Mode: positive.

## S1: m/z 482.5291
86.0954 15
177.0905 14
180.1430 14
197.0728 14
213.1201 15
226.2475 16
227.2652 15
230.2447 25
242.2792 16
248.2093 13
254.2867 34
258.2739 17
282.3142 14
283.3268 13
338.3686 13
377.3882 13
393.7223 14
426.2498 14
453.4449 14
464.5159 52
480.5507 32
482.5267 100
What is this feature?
Precursor loses H2O to 464.5159. Fragments with one fitting formula: 86.0954 C5H12N+. No confident formula. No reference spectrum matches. It comes off at 9.8 min.

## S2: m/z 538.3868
81.0672 11
97.0649 11 C6H9O+
121.1036 10
184.0727 21
219.2488 12
223.2047 10 C15H27O+
254.2944 13
266.2924 20
269.2503 13
282.2811 12
284.2917 17 C18H38NO+
302.9703 10
341.3349 10
366.3841 16
397.3669 85 C25H49O3+
397.4277 15
398.3715 36
399.3687 14
408.2142 10
522.5282 15
523.5233 13
536.5745 100
Annotation?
Tentative composition C27H57NO7P+. It comes off at 8.7 min.

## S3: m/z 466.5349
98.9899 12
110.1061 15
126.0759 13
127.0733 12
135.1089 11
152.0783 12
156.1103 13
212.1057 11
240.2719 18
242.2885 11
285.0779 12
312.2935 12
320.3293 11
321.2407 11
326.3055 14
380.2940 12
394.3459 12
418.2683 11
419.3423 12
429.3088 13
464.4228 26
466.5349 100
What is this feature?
Tentative composition C32H68N+. This scan alone may not settle the call. Some main peaks are unassigned, so the spectrum may be mixed. It comes off at 9.9 min.

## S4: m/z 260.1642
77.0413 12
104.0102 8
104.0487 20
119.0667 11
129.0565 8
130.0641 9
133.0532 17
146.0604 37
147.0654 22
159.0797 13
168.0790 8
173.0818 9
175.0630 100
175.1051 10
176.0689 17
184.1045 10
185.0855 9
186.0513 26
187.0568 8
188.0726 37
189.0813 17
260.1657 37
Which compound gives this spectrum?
Likely 2-heptyl-3-hydroxy-4(1H)-Quinolone, CCCCCCCc1nc2ccccc2c(O)c1O or a close isomer (C16H21NO2, [M+H]+). It comes off at 8.8 min.

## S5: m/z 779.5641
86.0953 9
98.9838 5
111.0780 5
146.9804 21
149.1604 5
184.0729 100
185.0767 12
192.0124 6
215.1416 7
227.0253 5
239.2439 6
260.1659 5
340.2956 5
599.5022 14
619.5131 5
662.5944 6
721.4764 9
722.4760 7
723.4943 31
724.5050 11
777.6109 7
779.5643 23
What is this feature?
Precursor loses C6H12O6 to 599.5022. Fragments with one fitting formula: 86.0953 C5H12N+. No confident formula. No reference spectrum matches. It comes off at 9.7 min.

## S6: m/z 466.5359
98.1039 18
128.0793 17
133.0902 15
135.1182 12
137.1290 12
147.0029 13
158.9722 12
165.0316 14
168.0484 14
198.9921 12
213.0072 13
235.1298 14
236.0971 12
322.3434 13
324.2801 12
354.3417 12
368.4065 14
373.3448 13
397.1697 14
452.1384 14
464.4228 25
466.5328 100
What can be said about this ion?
Tentative composition C32H68N+. This scan alone may not settle the call. Some main peaks are unassigned, so the spectrum may be mixed. It comes off at 9.9 min.

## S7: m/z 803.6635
113.0922 14
170.0072 11
184.0747 100
191.1793 11 C14H23+
252.2627 11
276.1969 12 C17H26NO2+
339.2912 13
367.1482 13
465.1990 15
465.2333 11
478.2763 12
513.7635 15
537.2804 14
543.1805 12
543.5048 11 C32H67N2O4+
546.3586 11
601.5181 12
648.3000 11
661.6139 21
662.6036 15
662.6354 15
680.4127 11
What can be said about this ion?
Tentative composition C45H92N2O7P+. It comes off at 7.6 min.

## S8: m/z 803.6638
84.0802 7 C5H10N+
86.0935 5
117.0690 6 C9H9+
133.0781 6
184.0721 100
184.8909 6
185.0773 12
264.2702 12
295.2322 7
312.2688 7 C22H34N+
329.3033 6 C20H41O3+
340.2874 6
385.2720 6
404.7599 6
487.2120 6
510.2368 6
596.5212 6
659.6018 6
661.6064 19
662.6219 8 C39H85NO4P+
667.4699 6
689.6398 6
What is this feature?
Tentative composition C45H92N2O7P+. It comes off at 8.2 min.

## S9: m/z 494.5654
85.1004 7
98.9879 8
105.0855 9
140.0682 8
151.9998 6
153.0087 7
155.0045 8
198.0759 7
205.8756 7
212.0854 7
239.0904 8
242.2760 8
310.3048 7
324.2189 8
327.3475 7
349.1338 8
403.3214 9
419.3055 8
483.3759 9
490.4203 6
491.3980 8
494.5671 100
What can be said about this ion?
Tentative composition C34H72N+. This scan alone may not settle the call. It comes off at 9.2 min.

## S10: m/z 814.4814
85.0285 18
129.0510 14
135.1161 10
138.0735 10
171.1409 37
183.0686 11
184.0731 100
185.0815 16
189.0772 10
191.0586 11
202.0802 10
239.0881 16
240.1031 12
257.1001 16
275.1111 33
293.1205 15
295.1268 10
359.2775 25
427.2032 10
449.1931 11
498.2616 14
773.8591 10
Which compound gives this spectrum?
Fragments with one fitting formula: 135.1161 C10H15+, 85.0285 C4H5O2+. No confident formula. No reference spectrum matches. It comes off at 6.7 min.

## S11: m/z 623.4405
111.0740 8
124.9957 8
129.1320 9
144.0652 8 C6H10NO3+
154.0162 11
184.0732 100
185.0758 8
186.1148 10
203.9834 10
218.8990 12
255.1567 10 C14H23O4+
264.2603 9
271.1033 9 C8H20N2O6P+
293.1696 9
316.9548 8
332.2682 11
343.3269 9
351.2916 10
367.2701 10
377.2301 8
502.4541 8
569.3159 9
What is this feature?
Tentatively the lipid PC 23:1 (C31H60NO8P, [M+NH4]+). It comes off at 8.5 min.

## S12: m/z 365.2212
93.9277 6
179.0744 5
185.1015 5
196.0775 5
207.0892 5 C14H11N2+
208.0728 6
223.0644 5
223.0877 7 C14H11N2O+
225.0759 10
235.0878 13 C15H11N2O+
236.0828 6
237.0779 5
238.0748 6
240.0869 5
249.1053 7
251.0818 100 C15H11N2O2+
252.0864 31
252.1205 6
253.0951 33 C15H13N2O2+
254.1015 7
279.1277 5
296.3290 6
Annotation?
C23H29N2O2+; most likely C23H28N2O2 as [M+H]+. No structure assigned. Likely class: Anthracenes. It comes off at 9.1 min.
Candidates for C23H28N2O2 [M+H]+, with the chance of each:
  1-(methylamino)-4-(octylamino)anthracene-9,10-dione, CCCCCCCCNc1ccc(NC)c2c1C(=O)c1ccccc1C2=O, p=0.07
  CCCCCNc1ccc(NCCCC)c2c1C(=O)c1ccccc1C2=O (in silico), p=0.05
  1-(2-ethylhexylamino)-4-(methylamino)anthracene-9,10-dione, CCCCC(CC)CNc1ccc(NC)c2c1C(=O)c1ccccc1C2=O, p=0.04
  other, p=0.84

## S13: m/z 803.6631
65.9477 8
115.0602 8
121.0949 8
146.9738 8
176.0655 7
184.0725 100
199.9800 7
243.1554 11
284.0146 7
310.2941 7
377.0212 7
466.3612 7 C24H53NO5P+
521.3831 8
543.4116 10
620.3101 10
621.5633 8
623.4678 7
659.7424 9
661.6095 13
742.5285 8
766.5753 7
800.3018 7
What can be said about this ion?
Tentative composition C45H92N2O7P+. It comes off at 8.1 min.

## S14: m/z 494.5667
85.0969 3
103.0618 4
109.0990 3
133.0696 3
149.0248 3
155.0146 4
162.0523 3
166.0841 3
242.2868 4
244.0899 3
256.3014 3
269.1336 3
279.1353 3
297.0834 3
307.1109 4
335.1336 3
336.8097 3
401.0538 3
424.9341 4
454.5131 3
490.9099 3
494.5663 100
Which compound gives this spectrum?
Tentative composition C34H72N+. This scan alone may not settle the call. It comes off at 9.8 min.

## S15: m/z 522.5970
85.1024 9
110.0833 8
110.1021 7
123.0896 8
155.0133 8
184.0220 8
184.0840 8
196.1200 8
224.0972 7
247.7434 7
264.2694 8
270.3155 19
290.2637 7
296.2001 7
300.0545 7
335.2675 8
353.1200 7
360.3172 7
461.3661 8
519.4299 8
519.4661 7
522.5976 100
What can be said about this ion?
Tentative composition C36H76N+. It comes off at 8.7 min.

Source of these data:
Study organism: Homo sapiens
Mass spectrometer: maXis
Preparation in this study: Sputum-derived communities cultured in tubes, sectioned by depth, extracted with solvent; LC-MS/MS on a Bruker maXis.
Sample: treatment: untreated; material: sputum culture section
Data set: 3D WinCF Tubes
